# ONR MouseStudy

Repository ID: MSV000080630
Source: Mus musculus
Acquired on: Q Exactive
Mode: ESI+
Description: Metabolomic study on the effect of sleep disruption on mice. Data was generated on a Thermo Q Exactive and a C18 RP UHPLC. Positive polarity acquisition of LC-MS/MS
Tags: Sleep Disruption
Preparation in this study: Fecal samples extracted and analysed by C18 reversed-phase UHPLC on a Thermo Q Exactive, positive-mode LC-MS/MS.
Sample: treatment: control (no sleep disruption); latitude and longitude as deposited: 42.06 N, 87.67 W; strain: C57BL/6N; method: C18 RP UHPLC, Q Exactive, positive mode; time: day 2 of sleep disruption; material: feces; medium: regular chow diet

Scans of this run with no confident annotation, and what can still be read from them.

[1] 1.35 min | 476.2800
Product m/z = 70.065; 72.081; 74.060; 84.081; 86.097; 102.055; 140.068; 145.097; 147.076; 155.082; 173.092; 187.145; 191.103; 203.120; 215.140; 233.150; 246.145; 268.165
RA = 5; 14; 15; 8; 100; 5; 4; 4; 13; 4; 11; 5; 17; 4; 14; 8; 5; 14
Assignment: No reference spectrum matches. Formula: undetermined. Low-mass fragments fit 86.097 C5H12N+, 84.081 C5H10N+, 74.060 C3H8NO+, 72.081 C4H10N+, 70.065 C4H8N+. Commonly read as 86.097 (leucine or isoleucine immonium), though other structures fit.

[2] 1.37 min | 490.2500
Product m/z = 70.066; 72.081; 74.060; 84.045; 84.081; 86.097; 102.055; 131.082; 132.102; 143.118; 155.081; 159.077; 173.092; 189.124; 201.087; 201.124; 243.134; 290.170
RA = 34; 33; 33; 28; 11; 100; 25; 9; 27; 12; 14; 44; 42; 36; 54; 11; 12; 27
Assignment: Tentative composition C20H36N5O9+. Confidence 0.55.
Peaks: 290.170 = C12H24N3O5+ | 243.134 = C11H19N2O4+ | 201.124 = C9H17N2O3+ | 201.087 = C8H13N2O4+ | 189.124 = C8H17N2O3+ | 173.092 = C7H13N2O3+ | 159.077 = C6H11N2O3+ | 155.081 = C7H11N2O2+ | 143.118 = C7H15N2O+ | 132.102 = C6H14NO2+ | 131.082 = C5H11N2O2+ | 102.055 = C4H8NO2+ | 86.097 = C5H12N+ | 84.081 = C5H10N+ | 84.045 = C4H6NO+ | 74.060 = C3H8NO+ | 72.081 = C4H10N+ | 70.066 = C4H8N+

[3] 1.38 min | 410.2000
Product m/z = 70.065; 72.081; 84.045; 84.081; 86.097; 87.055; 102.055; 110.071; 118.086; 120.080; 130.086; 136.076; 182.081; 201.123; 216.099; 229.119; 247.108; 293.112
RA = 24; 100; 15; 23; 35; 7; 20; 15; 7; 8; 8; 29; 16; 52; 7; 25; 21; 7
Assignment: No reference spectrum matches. Formula: undetermined. Neutral losses: C12H20O10 to 86.097. Low-mass fragments fit 120.080 C8H10N+, 118.086 C5H12NO2+, 102.055 C4H8NO2+, 87.055 C3H7N2O+, 86.097 C5H12N+, 84.081 C5H10N+, 84.045 C4H6NO+, 72.081 C4H10N+, 70.065 C4H8N+. Commonly read as 86.097 (leucine or isoleucine immonium), 84.081 (lysine or pipecolate immonium), 84.045 (glutamate or glutamine fragment), though other structures fit.

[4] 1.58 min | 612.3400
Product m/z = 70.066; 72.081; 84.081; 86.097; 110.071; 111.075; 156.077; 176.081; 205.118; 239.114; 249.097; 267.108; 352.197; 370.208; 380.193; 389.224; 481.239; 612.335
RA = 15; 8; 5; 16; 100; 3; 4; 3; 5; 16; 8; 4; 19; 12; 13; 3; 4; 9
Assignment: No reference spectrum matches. Formula: undetermined. Low-mass fragments fit 86.097 C5H12N+, 84.081 C5H10N+, 72.081 C4H10N+, 70.066 C4H8N+. Commonly read as 86.097 (leucine or isoleucine immonium), though other structures fit.

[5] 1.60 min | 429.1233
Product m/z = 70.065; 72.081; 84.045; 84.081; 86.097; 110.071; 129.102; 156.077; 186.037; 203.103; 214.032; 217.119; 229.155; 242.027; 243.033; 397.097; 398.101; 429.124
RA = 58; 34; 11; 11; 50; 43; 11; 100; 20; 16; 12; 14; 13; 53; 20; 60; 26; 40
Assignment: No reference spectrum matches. Ranked ion formulas (unconfirmed): C20H21N4O5S+ (score 0.11, explains 95%). Neutral losses: CH4O to 397.097. Low-mass fragments fit 86.097 C5H12N+, 84.081 C5H10N+, 84.045 C4H6NO+, 72.081 C4H10N+, 70.065 C4H8N+. Commonly read as 86.097 (leucine or isoleucine immonium), 70.065 (proline immonium), though other structures fit.

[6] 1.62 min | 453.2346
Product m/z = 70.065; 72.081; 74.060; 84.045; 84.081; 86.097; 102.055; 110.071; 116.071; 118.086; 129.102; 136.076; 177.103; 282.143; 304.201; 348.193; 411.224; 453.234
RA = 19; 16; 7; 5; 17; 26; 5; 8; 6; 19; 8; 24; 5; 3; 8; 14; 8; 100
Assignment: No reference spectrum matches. Ranked ion formulas (unconfirmed): C21H33N4O7+ (score 0.08, explains 100%). Neutral losses: C2H2O to 411.224. Low-mass fragments fit 118.086 C5H12NO2+, 116.071 C5H10NO2+, 102.055 C4H8NO2+, 86.097 C5H12N+, 84.081 C5H10N+, 84.045 C4H6NO+, 74.060 C3H8NO+, 72.081 C4H10N+, 70.065 C4H8N+. Commonly read as 86.097 (leucine or isoleucine immonium), 84.081 (lysine or pipecolate immonium), 84.045 (glutamate or glutamine fragment), though other structures fit.

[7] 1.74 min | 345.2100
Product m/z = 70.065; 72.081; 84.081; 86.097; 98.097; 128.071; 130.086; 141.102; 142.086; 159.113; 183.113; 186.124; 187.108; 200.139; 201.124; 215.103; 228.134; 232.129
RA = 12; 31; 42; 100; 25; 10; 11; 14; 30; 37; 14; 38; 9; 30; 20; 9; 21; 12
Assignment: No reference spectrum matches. Formula: undetermined. Low-mass fragments fit 98.097 C6H12N+, 86.097 C5H12N+, 84.081 C5H10N+, 72.081 C4H10N+, 70.065 C4H8N+. Commonly read as 86.097 (leucine or isoleucine immonium), 84.081 (lysine or pipecolate immonium), though other structures fit.

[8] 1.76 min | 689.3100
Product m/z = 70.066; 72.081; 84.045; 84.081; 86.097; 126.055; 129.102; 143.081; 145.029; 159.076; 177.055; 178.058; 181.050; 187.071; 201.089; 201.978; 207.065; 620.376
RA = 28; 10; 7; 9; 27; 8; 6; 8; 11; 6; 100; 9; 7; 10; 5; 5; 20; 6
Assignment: Tentative composition C30H46N6NaO11+. This ion alone may not settle the call. Confidence 0.69.
Peaks: 177.055 = C10H9O3+ | 159.076 = C6H11N2O3+ | 145.029 = C9H5O2+ | 143.081 = C6H11N2O2+ | 129.102 = C6H13N2O+ | 126.055 = C6H8NO2+ | 86.097 = C5H12N+ | 84.081 = C5H10N+ | 84.045 = C4H6NO+ | 72.081 = C4H10N+ | 70.066 = C4H8N+

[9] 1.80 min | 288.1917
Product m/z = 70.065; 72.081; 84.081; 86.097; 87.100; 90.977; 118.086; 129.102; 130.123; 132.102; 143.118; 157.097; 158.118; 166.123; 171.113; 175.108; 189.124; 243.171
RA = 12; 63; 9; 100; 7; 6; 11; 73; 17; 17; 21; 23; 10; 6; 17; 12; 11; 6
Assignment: Likely formula C13H25N3O4 ([M+H]+, ion C13H26N3O4+). Class: Carboxylic acids and derivatives. Confidence 0.90.
Possible structures for C13H25N3O4 [M+H]+ (probability): Gly-Val-Leu, CC(C)CC(NC(=O)C(NC(=O)CN)C(C)C)C(=O)O (0.30) | Gly-Val-Ile, CCC(C)C(NC(=O)C(NC(=O)CN)C(C)C)C(=O)O (0.07) | none of these (0.63)
Peaks: 243.171 = C12H23N2O3+ | 189.124 = C8H17N2O3+ | 175.108 = C7H15N2O3+ | 171.113 = C8H15N2O2+ | 166.123 = C10H16NO+ | 158.118 = C8H16NO2+ | 157.097 = C7H13N2O2+ | 143.118 = C7H15N2O+ | 132.102 = C6H14NO2+ | 130.123 = C7H16NO+ | 129.102 = C6H13N2O+ | 118.086 = C5H12NO2+ | 86.097 = C5H12N+ | 84.081 = C5H10N+ | 72.081 = C4H10N+ | 70.065 = C4H8N+

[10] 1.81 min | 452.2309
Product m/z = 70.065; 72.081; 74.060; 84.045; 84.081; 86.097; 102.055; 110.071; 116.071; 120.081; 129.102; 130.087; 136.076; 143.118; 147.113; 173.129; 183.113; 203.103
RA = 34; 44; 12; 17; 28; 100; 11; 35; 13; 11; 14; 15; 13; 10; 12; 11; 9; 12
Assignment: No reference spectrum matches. Formula: undetermined. Low-mass fragments fit 120.081 C8H10N+, 116.071 C5H10NO2+, 102.055 C4H8NO2+, 86.097 C5H12N+, 84.081 C5H10N+, 84.045 C4H6NO+, 74.060 C3H8NO+, 72.081 C4H10N+, 70.065 C4H8N+. Commonly read as 86.097 (leucine or isoleucine immonium), 84.081 (lysine or pipecolate immonium), 84.045 (glutamate or glutamine fragment), though other structures fit.

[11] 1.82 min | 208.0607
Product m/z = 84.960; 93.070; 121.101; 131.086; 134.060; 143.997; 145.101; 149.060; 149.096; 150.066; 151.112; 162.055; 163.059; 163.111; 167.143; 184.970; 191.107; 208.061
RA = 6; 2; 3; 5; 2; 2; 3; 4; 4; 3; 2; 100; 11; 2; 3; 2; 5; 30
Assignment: Likely formula C10H9NO4 ([M+H]+, ion C10H10NO4+). Confidence 0.88.
Peaks: 208.061 = precursor | 162.055 = C9H8NO2+

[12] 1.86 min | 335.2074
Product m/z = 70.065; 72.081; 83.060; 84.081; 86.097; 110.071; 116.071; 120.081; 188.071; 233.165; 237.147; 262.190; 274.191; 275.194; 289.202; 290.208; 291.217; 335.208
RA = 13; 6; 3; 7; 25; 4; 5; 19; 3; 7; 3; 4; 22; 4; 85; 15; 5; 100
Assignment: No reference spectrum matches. Ranked ion formulas (unconfirmed): C17H27N4O3+ (score 0.60, explains 97%). Top candidate: [M+H]+ of C17H26N4O3. Assuming C17H27N4O3+: fragments: 291.217 C16H27N4O+, 289.202 C16H25N4O+, 274.191 C16H24N3O+, 262.190 C15H24N3O+, 233.165 C14H21N2O+, 188.071 C11H10NO2+, 120.081 C8H10N+, 116.071 C5H10NO2+, 110.071 C5H8N3+, 86.097 C5H12N+, 84.081 C5H10N+, 72.081 C4H10N+, 70.065 C4H8N+. Neutral losses: CH2O2 to 289.202.

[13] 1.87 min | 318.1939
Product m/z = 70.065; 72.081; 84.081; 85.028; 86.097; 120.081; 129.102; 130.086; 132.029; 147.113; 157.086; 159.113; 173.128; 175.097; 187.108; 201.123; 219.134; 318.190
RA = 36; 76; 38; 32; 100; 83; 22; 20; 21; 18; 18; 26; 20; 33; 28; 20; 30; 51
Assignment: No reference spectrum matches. Formula: undetermined. Low-mass fragments fit 120.081 C8H10N+, 86.097 C5H12N+, 85.028 C4H5O2+, 84.081 C5H10N+, 72.081 C4H10N+, 70.065 C4H8N+. Commonly read as 120.081 (phenylalanine immonium), 86.097 (leucine or isoleucine immonium), 84.081 (lysine or pipecolate immonium), though other structures fit.

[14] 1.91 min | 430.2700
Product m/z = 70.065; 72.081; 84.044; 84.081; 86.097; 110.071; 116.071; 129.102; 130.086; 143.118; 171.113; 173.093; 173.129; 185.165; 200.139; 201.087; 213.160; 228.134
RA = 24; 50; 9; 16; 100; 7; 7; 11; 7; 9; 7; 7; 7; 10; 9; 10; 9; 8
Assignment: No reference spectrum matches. Ranked ion formulas (unconfirmed): C24H36N3O4+ (score 0.18, explains 100%). Low-mass fragments fit 116.071 C5H10NO2+, 86.097 C5H12N+, 84.081 C5H10N+, 84.044 C4H6NO+, 72.081 C4H10N+, 70.065 C4H8N+. Commonly read as 86.097 (leucine or isoleucine immonium), 84.081 (lysine or pipecolate immonium), 70.065 (proline immonium), though other structures fit.

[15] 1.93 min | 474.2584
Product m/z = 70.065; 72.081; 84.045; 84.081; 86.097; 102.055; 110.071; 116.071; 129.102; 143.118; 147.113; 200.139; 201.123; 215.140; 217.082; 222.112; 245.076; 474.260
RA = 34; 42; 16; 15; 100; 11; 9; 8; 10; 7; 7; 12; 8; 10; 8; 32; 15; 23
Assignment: [M+H]+ of C25H35N3O6; probably Di-dihydrocaffeoyl spermidine, O=C(CCc1ccc(O)c(O)c1)NCCCCNCCCNC(=O)CCc1ccc(O)c(O)c1 or a near isomer. Confidence 0.80.
Possible structures for C25H35N3O6 [M+H]+ (probability): Di-dihydrocaffeoyl spermidine, O=C(CCc1ccc(O)c(O)c1)NCCCCNCCCNC(=O)CCc1ccc(O)c(O)c1 (0.49) | NCCCNCCCCN(C(=O)CCc1ccc(O)c(O)c1)C(=O)CCc1ccc(O)c(O)c1 (0.05) | NCCCCN(CCCNC(=O)CCc1ccc(O)c(O)c1)C(=O)CCc1ccc(O)c(O)c1 (0.04) | NCCCN(CCCCNC(=O)CCc1ccc(O)c(O)c1)C(=O)CCc1ccc(O)c(O)c1 (0.03) | none of these (0.39)
Peaks: 474.260 = precursor | 245.076 = C9H13N2O6+ | 222.112 = C12H16NO3+ | 217.082 = C8H13N2O5+ | 215.140 = C10H19N2O3+ | 201.123 = C9H17N2O3+ | 200.139 = C9H18N3O2+ | 147.113 = C6H15N2O2+ | 143.118 = C7H15N2O+ | 129.102 = C6H13N2O+ | 116.071 = C5H10NO2+ | 110.071 = C5H8N3+ | 102.055 = C4H8NO2+ | 86.097 = C5H12N+ | 84.081 = C5H10N+ | 84.045 = C4H6NO+ | 72.081 = C4H10N+ | 70.065 = C4H8N+

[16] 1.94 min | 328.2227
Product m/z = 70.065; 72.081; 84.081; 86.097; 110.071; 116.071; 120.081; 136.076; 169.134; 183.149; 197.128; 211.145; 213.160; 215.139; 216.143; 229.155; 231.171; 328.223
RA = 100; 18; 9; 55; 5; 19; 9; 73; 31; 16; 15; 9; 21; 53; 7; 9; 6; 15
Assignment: [M+H]+ of C16H29N3O4; a weak lead is Ile-Pro-Val, CCC(C)C(N)C(=O)N1CCCC1C(=O)NC(C(=O)O)C(C)C or something close to it. Confidence 0.52.
Peaks: 328.223 = precursor | 231.171 = C11H23N2O3+ | 229.155 = C11H21N2O3+ | 215.139 = C10H19N2O3+ | 213.160 = C11H21N2O2+ | 211.145 = C11H19N2O2+ | 197.128 = C10H17N2O2+ | 183.149 = C10H19N2O+ | 169.134 = C9H17N2O+ | 136.076 = C8H10NO+ | 120.081 = C8H10N+ | 116.071 = C5H10NO2+ | 110.071 = C5H8N3+ | 86.097 = C5H12N+ | 84.081 = C5H10N+ | 72.081 = C4H10N+ | 70.065 = C4H8N+

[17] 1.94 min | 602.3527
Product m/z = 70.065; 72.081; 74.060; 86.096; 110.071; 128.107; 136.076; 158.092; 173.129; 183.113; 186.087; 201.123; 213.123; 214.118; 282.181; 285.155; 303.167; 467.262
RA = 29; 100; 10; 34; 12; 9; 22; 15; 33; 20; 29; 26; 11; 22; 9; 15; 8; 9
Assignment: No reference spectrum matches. Formula: undetermined. Low-mass fragments fit 86.096 C5H12N+, 74.060 C3H8NO+, 72.081 C4H10N+, 70.065 C4H8N+. Commonly read as 86.096 (leucine or isoleucine immonium), 70.065 (proline immonium), though other structures fit.

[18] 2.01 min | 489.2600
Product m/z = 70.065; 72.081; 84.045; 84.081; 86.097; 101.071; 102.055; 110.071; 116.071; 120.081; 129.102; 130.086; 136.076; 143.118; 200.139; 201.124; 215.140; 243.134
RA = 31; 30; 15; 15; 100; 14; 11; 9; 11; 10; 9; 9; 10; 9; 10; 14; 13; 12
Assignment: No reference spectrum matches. Ranked ion formulas (unconfirmed): C26H37N2O7+ (score 0.22, explains 92%). Low-mass fragments fit 120.081 C8H10N+, 116.071 C5H10NO2+, 102.055 C4H8NO2+, 101.071 C4H9N2O+, 86.097 C5H12N+, 84.081 C5H10N+, 84.045 C4H6NO+, 72.081 C4H10N+, 70.065 C4H8N+. Commonly read as 86.097 (leucine or isoleucine immonium), 84.081 (lysine or pipecolate immonium), 84.045 (glutamate or glutamine fragment), though other structures fit.

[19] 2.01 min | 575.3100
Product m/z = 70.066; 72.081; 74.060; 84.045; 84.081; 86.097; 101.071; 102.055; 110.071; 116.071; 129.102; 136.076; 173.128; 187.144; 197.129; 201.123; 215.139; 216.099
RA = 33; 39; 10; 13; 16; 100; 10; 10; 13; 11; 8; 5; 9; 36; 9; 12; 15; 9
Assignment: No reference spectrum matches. Formula: undetermined. Low-mass fragments fit 116.071 C5H10NO2+, 102.055 C4H8NO2+, 101.071 C4H9N2O+, 86.097 C5H12N+, 84.081 C5H10N+, 84.045 C4H6NO+, 74.060 C3H8NO+, 72.081 C4H10N+, 70.066 C4H8N+. Commonly read as 86.097 (leucine or isoleucine immonium), 84.081 (lysine or pipecolate immonium), 70.066 (proline immonium), though other structures fit.

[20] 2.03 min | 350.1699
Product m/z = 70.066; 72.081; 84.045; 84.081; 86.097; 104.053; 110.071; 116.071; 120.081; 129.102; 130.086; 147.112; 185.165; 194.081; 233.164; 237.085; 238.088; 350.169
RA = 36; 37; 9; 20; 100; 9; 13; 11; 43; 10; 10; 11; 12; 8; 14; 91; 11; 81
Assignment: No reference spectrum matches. Formula: undetermined. Low-mass fragments fit 147.112 C6H15N2O2+, 120.081 C8H10N+, 116.071 C5H10NO2+, 86.097 C5H12N+, 84.081 C5H10N+, 84.045 C4H6NO+, 72.081 C4H10N+, 70.066 C4H8N+. Commonly read as 120.081 (phenylalanine immonium), 86.097 (leucine or isoleucine immonium), 84.081 (lysine or pipecolate immonium), though other structures fit.

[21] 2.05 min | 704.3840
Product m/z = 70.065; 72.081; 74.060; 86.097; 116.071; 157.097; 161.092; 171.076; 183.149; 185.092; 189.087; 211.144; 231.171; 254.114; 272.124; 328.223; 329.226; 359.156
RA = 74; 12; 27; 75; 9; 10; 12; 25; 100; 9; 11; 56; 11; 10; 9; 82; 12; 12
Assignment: Tentative composition C30H54N7O12+. Confidence 0.68.
Peaks: 231.171 = C11H23N2O3+ | 211.144 = C11H19N2O2+ | 185.092 = C8H13N2O3+ | 183.149 = C10H19N2O+ | 171.076 = C7H11N2O3+ | 161.092 = C6H13N2O3+ | 157.097 = C7H13N2O2+ | 116.071 = C5H10NO2+ | 86.097 = C5H12N+ | 74.060 = C3H8NO+ | 72.081 = C4H10N+ | 70.065 = C4H8N+

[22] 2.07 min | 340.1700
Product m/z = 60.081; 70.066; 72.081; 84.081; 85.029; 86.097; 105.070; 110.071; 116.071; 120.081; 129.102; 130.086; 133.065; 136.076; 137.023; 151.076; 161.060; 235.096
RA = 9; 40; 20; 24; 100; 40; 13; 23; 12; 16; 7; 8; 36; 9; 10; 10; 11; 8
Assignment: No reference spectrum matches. Formula: undetermined. Low-mass fragments fit 120.081 C8H10N+, 116.071 C5H10NO2+, 105.070 C8H9+, 86.097 C5H12N+, 85.029 C4H5O2+, 84.081 C5H10N+, 72.081 C4H10N+, 70.066 C4H8N+, 60.081 C3H10N+. Commonly read as 120.081 (phenylalanine immonium), 86.097 (leucine or isoleucine immonium), 85.029 (the acylcarnitine marker), though other structures fit.

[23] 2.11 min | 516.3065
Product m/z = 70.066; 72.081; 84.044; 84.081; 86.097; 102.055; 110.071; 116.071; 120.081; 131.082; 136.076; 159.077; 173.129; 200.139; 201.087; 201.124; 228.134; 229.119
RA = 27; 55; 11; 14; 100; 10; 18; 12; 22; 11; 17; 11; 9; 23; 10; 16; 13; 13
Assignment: Likely formula C23H41N5O8 ([M+H]+, ion C23H42N5O8+). A better scan would help confirm this. Confidence 0.79.
Peaks: 229.119 = C10H17N2O4+ | 228.134 = C10H18N3O3+ | 201.124 = C9H17N2O3+ | 201.087 = C8H13N2O4+ | 200.139 = C9H18N3O2+ | 173.129 = C8H17N2O2+ | 159.077 = C6H11N2O3+ | 136.076 = C8H10NO+ | 131.082 = C5H11N2O2+ | 120.081 = C8H10N+ | 116.071 = C5H10NO2+ | 110.071 = C5H8N3+ | 102.055 = C4H8NO2+ | 86.097 = C5H12N+ | 84.081 = C5H10N+ | 84.044 = C4H6NO+ | 72.081 = C4H10N+ | 70.066 = C4H8N+

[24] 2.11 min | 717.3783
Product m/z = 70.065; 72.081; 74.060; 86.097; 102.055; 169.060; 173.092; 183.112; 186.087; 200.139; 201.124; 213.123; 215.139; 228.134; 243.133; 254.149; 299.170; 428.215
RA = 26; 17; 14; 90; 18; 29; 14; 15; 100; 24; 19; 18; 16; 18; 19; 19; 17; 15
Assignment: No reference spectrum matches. Formula: undetermined. Low-mass fragments fit 102.055 C4H8NO2+, 86.097 C5H12N+, 74.060 C3H8NO+, 72.081 C4H10N+, 70.065 C4H8N+. Commonly read as 86.097 (leucine or isoleucine immonium), 70.065 (proline immonium), though other structures fit.

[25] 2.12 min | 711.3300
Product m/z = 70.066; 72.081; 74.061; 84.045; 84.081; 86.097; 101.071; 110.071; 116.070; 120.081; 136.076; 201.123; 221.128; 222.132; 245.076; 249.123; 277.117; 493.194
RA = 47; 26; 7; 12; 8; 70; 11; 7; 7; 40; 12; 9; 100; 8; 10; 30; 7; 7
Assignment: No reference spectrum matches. Formula: undetermined. Low-mass fragments fit 120.081 C8H10N+, 116.070 C5H10NO2+, 101.071 C4H9N2O+, 86.097 C5H12N+, 84.081 C5H10N+, 84.045 C4H6NO+, 74.061 C3H8NO+, 72.081 C4H10N+, 70.066 C4H8N+. Commonly read as 120.081 (phenylalanine immonium), 86.097 (leucine or isoleucine immonium), 70.066 (proline immonium), though other structures fit.
